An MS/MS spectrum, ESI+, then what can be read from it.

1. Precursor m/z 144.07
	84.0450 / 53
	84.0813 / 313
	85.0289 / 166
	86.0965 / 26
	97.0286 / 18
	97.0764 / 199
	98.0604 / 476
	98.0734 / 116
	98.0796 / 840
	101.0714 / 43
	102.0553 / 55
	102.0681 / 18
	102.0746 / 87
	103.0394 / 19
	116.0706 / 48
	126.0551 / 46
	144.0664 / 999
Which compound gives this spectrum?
By mass alone: 97.0764 C5H9N2+. Retention time: 19 s.

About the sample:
Organism: Streptomyces albus
MS platform: Q Exactive
Preparation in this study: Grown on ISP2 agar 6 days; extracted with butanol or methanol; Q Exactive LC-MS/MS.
Strain: J1074
Medium: ISP2 agar
Time: 6 days
Extract: methanol
Title: Streptomyces albus J1074
